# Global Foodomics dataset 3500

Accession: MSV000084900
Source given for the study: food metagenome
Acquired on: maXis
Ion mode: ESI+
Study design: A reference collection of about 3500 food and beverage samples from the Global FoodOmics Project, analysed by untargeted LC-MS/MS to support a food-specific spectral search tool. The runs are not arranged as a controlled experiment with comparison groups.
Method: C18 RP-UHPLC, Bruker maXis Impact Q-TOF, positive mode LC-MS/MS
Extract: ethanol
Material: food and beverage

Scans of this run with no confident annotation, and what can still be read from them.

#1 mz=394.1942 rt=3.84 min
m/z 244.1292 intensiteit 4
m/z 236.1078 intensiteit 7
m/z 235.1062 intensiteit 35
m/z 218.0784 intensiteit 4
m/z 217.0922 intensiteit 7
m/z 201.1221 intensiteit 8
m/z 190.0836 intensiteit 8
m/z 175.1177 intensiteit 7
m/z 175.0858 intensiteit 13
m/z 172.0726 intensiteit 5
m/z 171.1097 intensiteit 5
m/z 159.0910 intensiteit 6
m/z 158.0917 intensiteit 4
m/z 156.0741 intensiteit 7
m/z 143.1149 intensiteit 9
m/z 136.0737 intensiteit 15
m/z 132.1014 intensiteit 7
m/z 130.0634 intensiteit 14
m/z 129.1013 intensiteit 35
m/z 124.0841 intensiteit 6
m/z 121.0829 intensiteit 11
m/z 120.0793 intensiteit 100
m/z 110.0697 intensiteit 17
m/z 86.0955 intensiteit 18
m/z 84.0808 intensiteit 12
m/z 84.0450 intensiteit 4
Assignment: The ion is C19H28N3O6+. This scan alone may not settle the call.

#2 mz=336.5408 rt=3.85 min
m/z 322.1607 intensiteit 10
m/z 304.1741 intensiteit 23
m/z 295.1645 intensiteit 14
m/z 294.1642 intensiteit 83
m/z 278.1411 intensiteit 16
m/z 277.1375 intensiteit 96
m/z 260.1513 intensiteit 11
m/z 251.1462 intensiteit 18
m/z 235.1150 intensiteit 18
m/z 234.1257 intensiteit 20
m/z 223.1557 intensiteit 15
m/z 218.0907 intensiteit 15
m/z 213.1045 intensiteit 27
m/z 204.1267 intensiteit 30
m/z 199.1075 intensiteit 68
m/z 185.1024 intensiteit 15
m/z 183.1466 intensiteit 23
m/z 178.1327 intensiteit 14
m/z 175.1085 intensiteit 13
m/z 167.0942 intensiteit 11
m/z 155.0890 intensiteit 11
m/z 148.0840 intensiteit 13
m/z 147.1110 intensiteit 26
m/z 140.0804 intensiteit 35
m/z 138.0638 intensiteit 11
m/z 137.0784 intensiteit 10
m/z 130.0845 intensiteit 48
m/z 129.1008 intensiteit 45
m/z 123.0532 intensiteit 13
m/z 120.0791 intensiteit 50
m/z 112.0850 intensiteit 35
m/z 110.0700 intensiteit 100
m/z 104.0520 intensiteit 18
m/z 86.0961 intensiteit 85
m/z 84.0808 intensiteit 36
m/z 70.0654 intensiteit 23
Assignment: Fragments with one fitting formula: 86.0961 C5H12N+, 84.0808 C5H10N+, 70.0654 C4H8N+.

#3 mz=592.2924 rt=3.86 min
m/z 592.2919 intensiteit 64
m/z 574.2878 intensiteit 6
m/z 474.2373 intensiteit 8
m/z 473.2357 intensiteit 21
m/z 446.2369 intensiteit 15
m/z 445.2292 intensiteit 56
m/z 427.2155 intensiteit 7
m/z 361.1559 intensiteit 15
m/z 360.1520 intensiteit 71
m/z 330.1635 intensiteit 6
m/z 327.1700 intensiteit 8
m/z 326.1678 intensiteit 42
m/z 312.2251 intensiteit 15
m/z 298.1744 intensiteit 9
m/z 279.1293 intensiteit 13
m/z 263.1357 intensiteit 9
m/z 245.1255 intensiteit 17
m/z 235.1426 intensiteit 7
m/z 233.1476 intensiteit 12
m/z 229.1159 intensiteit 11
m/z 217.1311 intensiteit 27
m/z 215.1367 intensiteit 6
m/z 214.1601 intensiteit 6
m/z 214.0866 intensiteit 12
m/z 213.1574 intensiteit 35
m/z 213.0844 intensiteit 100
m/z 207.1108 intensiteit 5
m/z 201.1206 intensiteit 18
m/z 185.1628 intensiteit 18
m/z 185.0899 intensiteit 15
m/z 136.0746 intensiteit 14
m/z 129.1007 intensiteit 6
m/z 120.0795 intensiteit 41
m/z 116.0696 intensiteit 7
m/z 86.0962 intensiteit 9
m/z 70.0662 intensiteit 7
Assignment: Neutral losses: C6H10O4 to 446.2369. Tentative composition C26H43N5NaO9+. Another ion of the same compound would help confirm this. Estimated probability 0.61.

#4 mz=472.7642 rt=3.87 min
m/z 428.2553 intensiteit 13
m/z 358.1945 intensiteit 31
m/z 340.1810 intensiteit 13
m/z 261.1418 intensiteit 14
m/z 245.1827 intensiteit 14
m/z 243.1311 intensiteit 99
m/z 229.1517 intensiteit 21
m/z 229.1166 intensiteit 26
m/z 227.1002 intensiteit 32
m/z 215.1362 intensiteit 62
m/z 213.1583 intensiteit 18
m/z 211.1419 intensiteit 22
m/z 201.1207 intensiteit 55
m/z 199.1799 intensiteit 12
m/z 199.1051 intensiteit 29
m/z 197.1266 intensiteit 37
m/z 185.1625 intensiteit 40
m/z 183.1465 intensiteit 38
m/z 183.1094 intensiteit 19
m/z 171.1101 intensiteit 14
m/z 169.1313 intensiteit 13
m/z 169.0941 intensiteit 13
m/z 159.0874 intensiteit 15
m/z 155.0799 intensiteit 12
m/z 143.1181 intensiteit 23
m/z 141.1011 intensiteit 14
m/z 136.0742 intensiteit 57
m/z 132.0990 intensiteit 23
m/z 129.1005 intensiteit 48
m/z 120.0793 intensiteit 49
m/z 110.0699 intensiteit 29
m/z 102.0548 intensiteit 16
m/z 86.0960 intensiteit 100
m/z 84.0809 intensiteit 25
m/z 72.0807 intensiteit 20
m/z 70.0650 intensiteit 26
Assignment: Fragments with one fitting formula: 143.1181 C7H15N2O+, 86.0960 C5H12N+, 84.0809 C5H10N+, 72.0807 C4H10N+, 70.0650 C4H8N+.

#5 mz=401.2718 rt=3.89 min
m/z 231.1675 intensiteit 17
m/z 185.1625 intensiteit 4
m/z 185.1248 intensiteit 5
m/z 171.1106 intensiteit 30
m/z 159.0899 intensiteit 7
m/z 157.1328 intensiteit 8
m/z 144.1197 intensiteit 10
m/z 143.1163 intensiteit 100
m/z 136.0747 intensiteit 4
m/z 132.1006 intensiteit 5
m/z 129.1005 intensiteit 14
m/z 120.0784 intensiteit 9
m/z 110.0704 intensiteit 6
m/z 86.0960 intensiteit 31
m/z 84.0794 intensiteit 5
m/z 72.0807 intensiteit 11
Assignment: Fragments with one fitting formula: 110.0704 C5H8N3+, 86.0960 C5H12N+, 72.0807 C4H10N+.

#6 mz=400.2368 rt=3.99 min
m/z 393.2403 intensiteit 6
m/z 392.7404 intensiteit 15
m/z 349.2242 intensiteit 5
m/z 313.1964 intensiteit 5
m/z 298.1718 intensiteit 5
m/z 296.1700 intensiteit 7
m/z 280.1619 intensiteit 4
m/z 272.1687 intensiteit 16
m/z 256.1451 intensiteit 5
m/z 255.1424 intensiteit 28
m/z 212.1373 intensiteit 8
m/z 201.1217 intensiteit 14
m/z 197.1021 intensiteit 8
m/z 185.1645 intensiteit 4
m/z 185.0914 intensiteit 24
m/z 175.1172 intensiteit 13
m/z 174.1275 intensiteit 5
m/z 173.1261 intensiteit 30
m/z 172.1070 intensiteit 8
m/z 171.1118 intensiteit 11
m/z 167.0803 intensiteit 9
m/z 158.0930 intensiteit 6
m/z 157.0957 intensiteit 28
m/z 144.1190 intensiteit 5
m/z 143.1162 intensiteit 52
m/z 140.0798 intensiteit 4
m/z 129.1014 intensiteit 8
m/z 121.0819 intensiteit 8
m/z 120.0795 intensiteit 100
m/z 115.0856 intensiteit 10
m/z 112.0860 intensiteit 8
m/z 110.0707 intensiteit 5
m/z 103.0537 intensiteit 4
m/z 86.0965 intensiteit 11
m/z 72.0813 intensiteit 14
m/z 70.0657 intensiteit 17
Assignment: Fragments with one fitting formula: 115.0856 C5H11N2O+, 112.0860 C5H10N3+, 86.0965 C5H12N+, 72.0813 C4H10N+, 70.0657 C4H8N+.

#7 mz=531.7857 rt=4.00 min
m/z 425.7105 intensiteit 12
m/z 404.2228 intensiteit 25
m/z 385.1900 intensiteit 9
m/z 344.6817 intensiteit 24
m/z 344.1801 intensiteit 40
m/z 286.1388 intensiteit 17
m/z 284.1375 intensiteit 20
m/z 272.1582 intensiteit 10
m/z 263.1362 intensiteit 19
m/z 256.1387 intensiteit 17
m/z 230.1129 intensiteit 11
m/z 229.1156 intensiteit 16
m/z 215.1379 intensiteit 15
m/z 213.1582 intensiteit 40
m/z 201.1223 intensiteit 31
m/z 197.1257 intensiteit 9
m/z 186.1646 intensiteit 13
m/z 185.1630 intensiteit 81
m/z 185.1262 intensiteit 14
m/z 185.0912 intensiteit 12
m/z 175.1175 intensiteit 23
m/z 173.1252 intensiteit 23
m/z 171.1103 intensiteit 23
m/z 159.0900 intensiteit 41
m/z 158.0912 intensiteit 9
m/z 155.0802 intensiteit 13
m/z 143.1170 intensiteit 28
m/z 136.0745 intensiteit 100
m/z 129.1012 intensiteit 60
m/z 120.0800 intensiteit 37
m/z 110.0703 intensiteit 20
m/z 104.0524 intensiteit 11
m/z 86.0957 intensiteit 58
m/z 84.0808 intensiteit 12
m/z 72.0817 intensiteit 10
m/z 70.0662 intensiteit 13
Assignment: Fragments with one fitting formula: 158.0912 C6H12N3O2+, 110.0703 C5H8N3+, 86.0957 C5H12N+, 84.0808 C5H10N+.

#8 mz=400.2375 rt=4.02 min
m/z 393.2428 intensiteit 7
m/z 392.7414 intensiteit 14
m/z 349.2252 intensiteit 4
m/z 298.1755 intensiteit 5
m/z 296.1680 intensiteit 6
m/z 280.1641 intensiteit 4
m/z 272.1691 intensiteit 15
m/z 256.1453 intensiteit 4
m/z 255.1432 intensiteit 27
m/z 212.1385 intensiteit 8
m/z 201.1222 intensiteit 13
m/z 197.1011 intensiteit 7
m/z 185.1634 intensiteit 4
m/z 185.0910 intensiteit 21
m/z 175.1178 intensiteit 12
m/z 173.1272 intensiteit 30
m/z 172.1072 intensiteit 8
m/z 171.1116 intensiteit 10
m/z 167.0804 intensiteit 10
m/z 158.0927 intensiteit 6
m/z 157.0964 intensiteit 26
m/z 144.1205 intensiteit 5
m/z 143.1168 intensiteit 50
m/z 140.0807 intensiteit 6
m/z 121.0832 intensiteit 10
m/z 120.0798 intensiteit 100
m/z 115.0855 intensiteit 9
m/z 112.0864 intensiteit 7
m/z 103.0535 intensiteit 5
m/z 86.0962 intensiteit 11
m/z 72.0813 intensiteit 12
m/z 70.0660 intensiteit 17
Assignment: Fragments with one fitting formula: 140.0807 C6H10N3O+, 115.0855 C5H11N2O+, 86.0962 C5H12N+, 72.0813 C4H10N+, 70.0660 C4H8N+.

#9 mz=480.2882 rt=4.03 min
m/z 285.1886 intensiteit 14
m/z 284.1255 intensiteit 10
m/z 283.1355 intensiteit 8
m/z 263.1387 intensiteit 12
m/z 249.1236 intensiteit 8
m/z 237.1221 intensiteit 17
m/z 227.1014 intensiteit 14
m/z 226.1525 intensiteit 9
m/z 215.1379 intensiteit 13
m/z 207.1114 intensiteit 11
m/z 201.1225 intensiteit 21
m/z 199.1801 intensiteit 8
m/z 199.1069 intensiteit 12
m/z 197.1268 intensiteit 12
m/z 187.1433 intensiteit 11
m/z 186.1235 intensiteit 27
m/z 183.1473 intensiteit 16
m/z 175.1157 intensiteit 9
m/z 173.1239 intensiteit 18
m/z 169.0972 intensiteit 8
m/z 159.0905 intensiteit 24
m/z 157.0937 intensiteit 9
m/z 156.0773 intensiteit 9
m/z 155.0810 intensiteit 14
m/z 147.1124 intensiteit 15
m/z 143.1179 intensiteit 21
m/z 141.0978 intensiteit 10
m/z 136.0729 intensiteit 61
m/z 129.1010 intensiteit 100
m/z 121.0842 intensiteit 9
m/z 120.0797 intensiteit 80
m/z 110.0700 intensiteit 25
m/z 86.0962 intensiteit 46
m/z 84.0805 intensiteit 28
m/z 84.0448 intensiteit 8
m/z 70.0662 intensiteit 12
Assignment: Fragments with one fitting formula: 159.0905 C10H11N2+, 143.1179 C7H15N2O+, 86.0962 C5H12N+, 84.0805 C5H10N+, 84.0448 C4H6NO+. Tentative formulas, best first: C25H42N3O4S+ 0.14.

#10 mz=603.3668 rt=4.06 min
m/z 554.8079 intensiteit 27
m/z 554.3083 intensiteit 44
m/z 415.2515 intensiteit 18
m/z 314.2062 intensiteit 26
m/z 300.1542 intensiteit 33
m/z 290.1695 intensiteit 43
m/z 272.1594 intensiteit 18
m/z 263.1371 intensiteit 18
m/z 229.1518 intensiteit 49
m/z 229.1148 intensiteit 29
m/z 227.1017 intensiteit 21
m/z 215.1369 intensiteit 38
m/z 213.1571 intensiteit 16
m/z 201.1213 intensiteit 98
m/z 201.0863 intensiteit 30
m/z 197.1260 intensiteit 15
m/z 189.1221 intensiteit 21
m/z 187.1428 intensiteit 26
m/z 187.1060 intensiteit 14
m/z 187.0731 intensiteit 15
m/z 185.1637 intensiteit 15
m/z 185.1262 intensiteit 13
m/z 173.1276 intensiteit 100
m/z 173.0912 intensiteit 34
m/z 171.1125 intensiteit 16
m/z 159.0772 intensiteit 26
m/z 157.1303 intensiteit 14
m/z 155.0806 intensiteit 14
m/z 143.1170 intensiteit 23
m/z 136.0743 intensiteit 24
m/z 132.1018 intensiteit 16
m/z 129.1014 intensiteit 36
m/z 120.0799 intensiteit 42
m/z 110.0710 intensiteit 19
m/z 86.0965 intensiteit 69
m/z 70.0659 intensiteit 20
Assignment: Ion C27H51N6O9+, likely [M+H]+ of C27H50N6O9; structure open. This scan alone may not settle the call. Estimated probability 0.84.

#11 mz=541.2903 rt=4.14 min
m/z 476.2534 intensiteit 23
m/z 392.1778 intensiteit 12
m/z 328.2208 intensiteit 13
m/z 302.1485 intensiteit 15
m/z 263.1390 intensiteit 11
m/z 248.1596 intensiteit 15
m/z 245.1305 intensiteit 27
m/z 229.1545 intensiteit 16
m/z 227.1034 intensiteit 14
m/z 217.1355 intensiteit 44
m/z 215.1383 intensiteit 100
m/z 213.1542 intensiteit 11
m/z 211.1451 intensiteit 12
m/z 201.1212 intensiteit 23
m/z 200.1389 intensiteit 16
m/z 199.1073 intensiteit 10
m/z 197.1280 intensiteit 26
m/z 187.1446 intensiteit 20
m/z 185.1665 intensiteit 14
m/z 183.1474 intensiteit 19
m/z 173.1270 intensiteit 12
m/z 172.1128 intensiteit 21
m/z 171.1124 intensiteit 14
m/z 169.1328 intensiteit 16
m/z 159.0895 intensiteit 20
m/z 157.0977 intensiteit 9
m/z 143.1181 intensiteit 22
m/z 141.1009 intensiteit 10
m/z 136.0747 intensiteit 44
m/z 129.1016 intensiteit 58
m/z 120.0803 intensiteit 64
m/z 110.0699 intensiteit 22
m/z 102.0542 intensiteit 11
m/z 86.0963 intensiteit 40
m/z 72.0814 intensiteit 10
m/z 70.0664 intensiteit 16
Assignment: Fragments with one fitting formula: 143.1181 C7H15N2O+, 102.0542 C4H8NO2+, 86.0963 C5H12N+, 72.0814 C4H10N+.

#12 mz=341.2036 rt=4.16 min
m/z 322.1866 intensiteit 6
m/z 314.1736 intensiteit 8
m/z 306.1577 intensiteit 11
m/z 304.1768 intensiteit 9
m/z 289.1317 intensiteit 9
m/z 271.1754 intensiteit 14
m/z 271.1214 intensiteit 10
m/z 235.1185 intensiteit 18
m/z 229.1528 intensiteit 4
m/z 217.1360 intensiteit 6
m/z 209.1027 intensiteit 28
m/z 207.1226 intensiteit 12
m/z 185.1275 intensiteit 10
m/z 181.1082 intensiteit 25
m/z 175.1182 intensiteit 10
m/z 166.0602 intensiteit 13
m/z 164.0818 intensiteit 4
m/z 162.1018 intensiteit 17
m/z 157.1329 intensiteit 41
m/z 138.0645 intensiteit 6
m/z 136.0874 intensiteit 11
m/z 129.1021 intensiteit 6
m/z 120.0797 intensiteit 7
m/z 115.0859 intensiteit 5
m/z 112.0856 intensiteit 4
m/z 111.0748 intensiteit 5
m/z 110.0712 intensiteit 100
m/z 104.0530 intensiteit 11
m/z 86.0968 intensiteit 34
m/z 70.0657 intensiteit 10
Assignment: Fragments with one fitting formula: 115.0859 C5H11N2O+, 86.0968 C5H12N+, 70.0657 C4H8N+.

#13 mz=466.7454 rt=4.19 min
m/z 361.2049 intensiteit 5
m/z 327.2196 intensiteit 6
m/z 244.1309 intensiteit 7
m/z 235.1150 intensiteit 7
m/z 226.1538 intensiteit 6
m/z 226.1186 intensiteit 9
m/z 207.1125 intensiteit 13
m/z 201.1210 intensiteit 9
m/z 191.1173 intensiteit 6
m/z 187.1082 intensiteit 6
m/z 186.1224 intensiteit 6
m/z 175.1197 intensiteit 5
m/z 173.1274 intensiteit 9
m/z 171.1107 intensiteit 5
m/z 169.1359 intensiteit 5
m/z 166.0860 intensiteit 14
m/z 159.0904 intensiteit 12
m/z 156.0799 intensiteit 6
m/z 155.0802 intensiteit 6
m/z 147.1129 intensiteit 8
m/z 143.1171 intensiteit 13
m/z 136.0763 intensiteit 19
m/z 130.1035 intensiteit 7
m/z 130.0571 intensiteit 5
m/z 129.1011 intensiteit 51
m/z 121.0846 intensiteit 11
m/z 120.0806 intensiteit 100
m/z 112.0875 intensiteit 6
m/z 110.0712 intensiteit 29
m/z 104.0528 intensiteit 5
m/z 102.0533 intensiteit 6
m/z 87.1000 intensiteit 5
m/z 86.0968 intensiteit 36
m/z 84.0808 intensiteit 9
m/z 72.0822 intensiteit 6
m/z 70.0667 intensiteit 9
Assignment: Fragments with one fitting formula: 156.0799 C11H10N+, 136.0763 C8H10NO+, 86.0968 C5H12N+, 84.0808 C5H10N+.

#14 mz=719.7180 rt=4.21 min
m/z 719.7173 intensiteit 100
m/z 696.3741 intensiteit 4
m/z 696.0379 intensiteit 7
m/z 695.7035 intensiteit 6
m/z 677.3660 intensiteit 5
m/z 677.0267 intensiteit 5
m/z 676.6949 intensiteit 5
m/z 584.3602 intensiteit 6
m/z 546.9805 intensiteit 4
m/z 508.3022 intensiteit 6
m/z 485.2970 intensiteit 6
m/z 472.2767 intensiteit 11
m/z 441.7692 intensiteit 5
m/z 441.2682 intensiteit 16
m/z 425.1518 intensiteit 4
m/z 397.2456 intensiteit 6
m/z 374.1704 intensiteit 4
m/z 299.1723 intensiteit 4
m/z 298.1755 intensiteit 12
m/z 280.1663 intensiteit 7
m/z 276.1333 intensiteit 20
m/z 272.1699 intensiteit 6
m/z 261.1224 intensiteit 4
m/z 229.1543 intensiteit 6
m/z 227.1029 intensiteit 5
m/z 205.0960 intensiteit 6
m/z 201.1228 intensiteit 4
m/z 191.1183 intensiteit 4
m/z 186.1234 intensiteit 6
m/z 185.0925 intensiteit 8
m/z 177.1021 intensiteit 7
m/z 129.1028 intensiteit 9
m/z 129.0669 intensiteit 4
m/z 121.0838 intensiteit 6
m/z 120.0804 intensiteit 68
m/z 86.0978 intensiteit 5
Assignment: Not annotated.

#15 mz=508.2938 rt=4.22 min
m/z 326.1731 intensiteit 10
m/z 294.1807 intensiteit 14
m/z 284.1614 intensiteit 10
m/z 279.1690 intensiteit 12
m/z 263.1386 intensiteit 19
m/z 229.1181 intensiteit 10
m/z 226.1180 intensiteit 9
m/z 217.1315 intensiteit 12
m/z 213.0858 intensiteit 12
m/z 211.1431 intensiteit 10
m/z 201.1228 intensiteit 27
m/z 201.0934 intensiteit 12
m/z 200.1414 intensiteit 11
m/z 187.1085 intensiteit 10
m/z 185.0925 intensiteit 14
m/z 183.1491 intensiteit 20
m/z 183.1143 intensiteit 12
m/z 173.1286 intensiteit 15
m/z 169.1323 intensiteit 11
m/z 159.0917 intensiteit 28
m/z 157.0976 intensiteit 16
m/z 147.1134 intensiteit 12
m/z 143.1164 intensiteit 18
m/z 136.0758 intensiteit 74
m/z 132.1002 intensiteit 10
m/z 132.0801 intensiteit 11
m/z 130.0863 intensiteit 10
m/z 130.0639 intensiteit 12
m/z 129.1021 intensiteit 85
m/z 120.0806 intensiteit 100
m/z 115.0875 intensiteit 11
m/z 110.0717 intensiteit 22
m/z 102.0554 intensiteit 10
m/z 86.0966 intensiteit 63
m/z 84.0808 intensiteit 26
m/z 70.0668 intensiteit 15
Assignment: Fragments with one fitting formula: 136.0758 C8H10NO+, 132.0801 C9H10N+, 130.0863 C6H12NO2+, 86.0966 C5H12N+, 84.0808 C5H10N+.

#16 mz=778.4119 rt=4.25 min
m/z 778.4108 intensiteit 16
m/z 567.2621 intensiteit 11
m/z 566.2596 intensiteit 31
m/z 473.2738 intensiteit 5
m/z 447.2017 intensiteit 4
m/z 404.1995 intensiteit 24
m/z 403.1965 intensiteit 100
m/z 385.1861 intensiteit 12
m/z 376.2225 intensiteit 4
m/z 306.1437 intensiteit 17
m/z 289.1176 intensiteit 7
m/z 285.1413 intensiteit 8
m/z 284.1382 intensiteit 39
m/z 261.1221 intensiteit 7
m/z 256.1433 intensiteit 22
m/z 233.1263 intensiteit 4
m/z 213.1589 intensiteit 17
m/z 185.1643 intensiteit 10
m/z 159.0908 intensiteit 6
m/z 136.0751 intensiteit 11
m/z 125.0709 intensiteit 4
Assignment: Peaks explained: 566.2596 C29H36N5O7+, 284.1382 C16H18N3O2+, 256.1433 C15H18N3O+. Tentatively CCC(C)C(N)C(=O)NC(C(=O)NC(Cc1ccc(O)cc1)C(=O)N1CCCC1C(=O)NC(Cc1c[nH]c2ccccc12)C(=O)NC(C(=O)O)C(C)O)C(C)C or a related isomer (C40H55N7O9, [M+H]+). Class: Polypeptides. Estimated probability 0.52.
Structure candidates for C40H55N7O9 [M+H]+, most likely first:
CCC(C)C(N)C(=O)NC(C(=O)NC(Cc1ccc(O)cc1)C(=O)N1CCCC1C(=O)NC(Cc1c[nH]c2ccccc12)C(=O)NC(C(=O)O)C(C)O)C(C)C 23%
other 77%
